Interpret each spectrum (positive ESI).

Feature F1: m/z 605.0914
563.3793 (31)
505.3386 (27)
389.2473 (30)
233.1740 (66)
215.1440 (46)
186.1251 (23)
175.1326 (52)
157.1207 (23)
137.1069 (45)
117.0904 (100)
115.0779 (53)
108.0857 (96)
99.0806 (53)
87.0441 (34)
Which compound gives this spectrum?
Fragments with one fitting formula: 137.1069 C8H13N2+, 99.0806 C6H11O+, 87.0441 C4H7O2+. No confident formula. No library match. RT 8.7 min.

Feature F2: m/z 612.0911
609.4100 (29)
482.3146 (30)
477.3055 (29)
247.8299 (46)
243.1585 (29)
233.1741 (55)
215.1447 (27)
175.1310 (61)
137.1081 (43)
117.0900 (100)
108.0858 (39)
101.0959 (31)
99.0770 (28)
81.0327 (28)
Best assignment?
Fragments with one fitting formula: 101.0959 C6H13O+. No confident formula. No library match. RT 8.7 min.

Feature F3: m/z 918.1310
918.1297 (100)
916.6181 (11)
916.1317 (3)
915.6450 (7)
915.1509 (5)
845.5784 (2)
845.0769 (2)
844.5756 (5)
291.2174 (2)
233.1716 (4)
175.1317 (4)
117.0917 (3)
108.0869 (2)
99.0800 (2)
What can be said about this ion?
Fragments with one fitting formula: 99.0800 C6H11O+. No confident formula. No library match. RT 8.7 min.

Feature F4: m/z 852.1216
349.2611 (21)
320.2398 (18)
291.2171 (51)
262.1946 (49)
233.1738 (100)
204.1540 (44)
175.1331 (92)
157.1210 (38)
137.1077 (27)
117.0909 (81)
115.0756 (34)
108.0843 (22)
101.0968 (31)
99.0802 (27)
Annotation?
Fragments with one fitting formula: 137.1077 C8H13N2+, 117.0909 C6H13O2+, 115.0756 C6H11O2+, 99.0802 C6H11O+. No confident formula. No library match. RT 8.8 min.

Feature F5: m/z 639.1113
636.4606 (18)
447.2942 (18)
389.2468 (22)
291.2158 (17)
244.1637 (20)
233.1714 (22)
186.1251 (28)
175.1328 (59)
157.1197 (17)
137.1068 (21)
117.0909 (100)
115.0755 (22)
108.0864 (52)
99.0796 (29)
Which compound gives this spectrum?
Fragments with one fitting formula: 137.1068 C8H13N2+, 117.0909 C6H13O2+, 115.0755 C6H11O2+. No confident formula. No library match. RT 8.8 min.

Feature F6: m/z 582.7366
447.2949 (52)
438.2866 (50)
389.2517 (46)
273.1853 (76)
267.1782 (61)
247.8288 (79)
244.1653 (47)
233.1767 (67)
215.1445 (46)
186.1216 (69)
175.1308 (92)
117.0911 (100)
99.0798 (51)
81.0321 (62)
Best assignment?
Fragments with one fitting formula: 117.0911 C6H13O2+. No confident formula. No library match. RT 8.8 min.

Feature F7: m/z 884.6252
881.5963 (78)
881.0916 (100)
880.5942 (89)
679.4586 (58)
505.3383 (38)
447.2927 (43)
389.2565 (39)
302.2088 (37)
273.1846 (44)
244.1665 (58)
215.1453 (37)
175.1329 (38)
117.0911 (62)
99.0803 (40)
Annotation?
Fragments with one fitting formula: 117.0911 C6H13O2+, 99.0803 C6H11O+. No confident formula. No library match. RT 8.7 min.

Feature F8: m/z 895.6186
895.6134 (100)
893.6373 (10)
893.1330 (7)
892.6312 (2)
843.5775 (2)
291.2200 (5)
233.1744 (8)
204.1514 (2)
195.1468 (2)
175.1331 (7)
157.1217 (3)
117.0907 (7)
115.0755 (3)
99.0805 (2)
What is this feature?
Fragments with one fitting formula: 157.1217 C9H17O2+, 117.0907 C6H13O2+, 115.0755 C6H11O2+, 99.0805 C6H11O+. No confident formula. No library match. RT 8.7 min.

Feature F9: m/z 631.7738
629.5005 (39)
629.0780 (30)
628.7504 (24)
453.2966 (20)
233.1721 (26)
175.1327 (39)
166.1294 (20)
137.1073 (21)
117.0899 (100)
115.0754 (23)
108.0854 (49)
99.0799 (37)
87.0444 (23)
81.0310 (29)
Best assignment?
Fragments with one fitting formula: 137.1073 C8H13N2+, 115.0754 C6H11O2+, 87.0444 C4H7O2+. No confident formula. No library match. RT 8.8 min.

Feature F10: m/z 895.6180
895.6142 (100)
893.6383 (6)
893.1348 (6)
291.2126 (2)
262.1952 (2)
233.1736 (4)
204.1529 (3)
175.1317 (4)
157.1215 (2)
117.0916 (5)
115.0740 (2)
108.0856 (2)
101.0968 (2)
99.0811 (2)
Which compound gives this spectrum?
No confident formula. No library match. RT 8.7 min.

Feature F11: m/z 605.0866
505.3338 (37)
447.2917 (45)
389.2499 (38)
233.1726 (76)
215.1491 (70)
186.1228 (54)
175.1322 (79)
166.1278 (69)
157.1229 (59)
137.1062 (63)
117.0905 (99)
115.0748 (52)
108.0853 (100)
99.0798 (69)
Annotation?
Fragments with one fitting formula: 137.1062 C8H13N2+, 117.0905 C6H13O2+. No confident formula. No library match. RT 8.7 min.

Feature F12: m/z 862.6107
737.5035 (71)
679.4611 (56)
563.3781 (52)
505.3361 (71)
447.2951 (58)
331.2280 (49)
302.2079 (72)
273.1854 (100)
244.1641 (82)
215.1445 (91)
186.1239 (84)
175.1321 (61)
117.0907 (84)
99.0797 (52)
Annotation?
Fragments with one fitting formula: 117.0907 C6H13O2+. No confident formula. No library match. RT 8.8 min.

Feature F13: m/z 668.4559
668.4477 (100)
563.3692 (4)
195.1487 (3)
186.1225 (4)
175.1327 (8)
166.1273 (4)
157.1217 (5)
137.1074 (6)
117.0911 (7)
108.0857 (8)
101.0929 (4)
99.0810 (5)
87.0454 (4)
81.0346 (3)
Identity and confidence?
Fragments with one fitting formula: 157.1217 C9H17O2+, 137.1074 C8H13N2+, 117.0911 C6H13O2+. No confident formula. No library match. RT 8.7 min.

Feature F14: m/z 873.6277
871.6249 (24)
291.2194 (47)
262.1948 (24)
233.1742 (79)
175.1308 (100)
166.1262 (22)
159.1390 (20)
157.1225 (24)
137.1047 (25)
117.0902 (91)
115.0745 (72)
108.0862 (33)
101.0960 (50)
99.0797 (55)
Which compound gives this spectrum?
Fragments with one fitting formula: 157.1225 C9H17O2+, 101.0960 C6H13O+. No confident formula. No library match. RT 8.7 min.

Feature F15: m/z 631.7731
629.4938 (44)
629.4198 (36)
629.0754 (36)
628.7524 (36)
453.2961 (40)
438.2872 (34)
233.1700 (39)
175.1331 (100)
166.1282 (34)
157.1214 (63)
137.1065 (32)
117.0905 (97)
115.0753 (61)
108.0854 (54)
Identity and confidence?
Fragments with one fitting formula: 137.1065 C8H13N2+, 117.0905 C6H13O2+, 115.0753 C6H11O2+. No confident formula. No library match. RT 8.8 min.

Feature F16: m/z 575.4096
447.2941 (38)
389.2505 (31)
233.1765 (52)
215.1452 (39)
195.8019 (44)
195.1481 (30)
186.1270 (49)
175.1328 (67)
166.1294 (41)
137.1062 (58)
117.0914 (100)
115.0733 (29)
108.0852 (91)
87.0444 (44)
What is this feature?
Fragments with one fitting formula: 117.0914 C6H13O2+, 87.0444 C4H7O2+. No confident formula. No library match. RT 8.8 min.

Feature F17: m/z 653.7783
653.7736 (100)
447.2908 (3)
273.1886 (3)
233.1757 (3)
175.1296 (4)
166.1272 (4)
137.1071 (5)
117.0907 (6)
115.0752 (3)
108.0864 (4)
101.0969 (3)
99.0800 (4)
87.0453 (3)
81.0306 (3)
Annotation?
Fragments with one fitting formula: 137.1071 C8H13N2+, 117.0907 C6H13O2+, 115.0752 C6H11O2+, 99.0800 C6H11O+. No confident formula. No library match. RT 8.8 min.

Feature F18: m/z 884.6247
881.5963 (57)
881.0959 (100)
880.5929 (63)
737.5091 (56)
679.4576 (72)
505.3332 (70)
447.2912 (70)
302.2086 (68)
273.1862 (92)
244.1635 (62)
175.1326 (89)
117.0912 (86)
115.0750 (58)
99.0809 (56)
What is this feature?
Fragments with one fitting formula: 117.0912 C6H13O2+, 115.0750 C6H11O2+, 99.0809 C6H11O+. No confident formula. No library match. RT 8.7 min.

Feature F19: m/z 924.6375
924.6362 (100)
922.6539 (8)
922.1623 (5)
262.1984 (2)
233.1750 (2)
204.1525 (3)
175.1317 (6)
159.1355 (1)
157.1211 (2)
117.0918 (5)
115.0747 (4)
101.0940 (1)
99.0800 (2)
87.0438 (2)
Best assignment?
Fragments with one fitting formula: 99.0800 C6H11O+, 87.0438 C4H7O2+. No confident formula. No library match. RT 8.9 min.

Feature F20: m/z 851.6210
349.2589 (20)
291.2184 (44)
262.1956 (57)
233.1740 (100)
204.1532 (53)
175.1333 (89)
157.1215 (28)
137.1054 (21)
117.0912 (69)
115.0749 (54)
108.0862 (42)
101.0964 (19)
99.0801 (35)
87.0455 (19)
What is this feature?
Fragments with one fitting formula: 117.0912 C6H13O2+, 115.0749 C6H11O2+, 101.0964 C6H13O+, 99.0801 C6H11O+. No confident formula. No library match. RT 8.8 min.

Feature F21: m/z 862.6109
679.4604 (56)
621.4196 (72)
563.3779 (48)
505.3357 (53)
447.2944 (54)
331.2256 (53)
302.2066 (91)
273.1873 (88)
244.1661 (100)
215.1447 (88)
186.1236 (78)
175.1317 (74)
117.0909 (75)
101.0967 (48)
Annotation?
Fragments with one fitting formula: 117.0909 C6H13O2+. No confident formula. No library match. RT 8.8 min.

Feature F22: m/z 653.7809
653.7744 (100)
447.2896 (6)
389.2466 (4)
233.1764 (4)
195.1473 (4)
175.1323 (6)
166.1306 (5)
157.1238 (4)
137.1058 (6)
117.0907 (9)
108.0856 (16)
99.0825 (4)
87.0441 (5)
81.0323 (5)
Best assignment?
Fragments with one fitting formula: 117.0907 C6H13O2+, 87.0441 C4H7O2+. No confident formula. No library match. RT 8.8 min.

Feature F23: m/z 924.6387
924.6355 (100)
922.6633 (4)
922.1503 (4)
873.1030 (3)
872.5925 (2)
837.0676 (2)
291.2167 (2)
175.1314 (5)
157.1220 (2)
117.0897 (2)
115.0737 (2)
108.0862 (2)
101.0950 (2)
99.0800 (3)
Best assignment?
Fragments with one fitting formula: 157.1220 C9H17O2+, 99.0800 C6H11O+. No confident formula. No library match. RT 8.9 min.

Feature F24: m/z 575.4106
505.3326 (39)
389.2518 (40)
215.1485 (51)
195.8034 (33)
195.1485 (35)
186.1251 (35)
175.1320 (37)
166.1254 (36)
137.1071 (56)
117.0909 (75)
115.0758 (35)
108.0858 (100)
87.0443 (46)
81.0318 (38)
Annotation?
Fragments with one fitting formula: 137.1071 C8H13N2+, 117.0909 C6H13O2+, 87.0443 C4H7O2+. No confident formula. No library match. RT 8.8 min.

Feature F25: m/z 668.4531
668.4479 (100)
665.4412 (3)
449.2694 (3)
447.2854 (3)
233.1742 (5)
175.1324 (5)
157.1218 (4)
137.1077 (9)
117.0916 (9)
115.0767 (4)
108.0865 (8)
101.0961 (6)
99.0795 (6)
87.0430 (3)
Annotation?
Fragments with one fitting formula: 157.1218 C9H17O2+, 137.1077 C8H13N2+, 101.0961 C6H13O+. No confident formula. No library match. RT 8.8 min.

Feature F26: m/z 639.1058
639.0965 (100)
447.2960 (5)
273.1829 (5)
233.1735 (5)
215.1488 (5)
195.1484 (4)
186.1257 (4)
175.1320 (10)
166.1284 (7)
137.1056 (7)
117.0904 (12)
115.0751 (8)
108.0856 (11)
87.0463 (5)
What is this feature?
Fragments with one fitting formula: 115.0751 C6H11O2+. No confident formula. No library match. RT 8.8 min.

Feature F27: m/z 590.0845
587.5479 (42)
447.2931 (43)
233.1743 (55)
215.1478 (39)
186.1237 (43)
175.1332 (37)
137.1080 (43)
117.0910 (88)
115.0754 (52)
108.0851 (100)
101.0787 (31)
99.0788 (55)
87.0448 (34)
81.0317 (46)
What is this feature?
Fragments with one fitting formula: 117.0910 C6H13O2+, 115.0754 C6H11O2+. No confident formula. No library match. RT 8.7 min.

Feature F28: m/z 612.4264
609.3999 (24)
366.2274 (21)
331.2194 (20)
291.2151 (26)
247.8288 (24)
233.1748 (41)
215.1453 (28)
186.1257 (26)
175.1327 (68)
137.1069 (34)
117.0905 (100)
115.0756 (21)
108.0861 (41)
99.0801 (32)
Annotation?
Fragments with one fitting formula: 137.1069 C8H13N2+, 117.0905 C6H13O2+, 115.0756 C6H11O2+, 99.0801 C6H11O+. No confident formula. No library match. RT 8.7 min.

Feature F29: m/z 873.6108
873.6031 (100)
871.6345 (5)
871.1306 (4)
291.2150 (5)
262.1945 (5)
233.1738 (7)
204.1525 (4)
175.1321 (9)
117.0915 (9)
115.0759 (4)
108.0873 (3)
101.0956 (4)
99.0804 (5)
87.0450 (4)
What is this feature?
Fragments with one fitting formula: 99.0804 C6H11O+. No confident formula. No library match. RT 8.7 min.
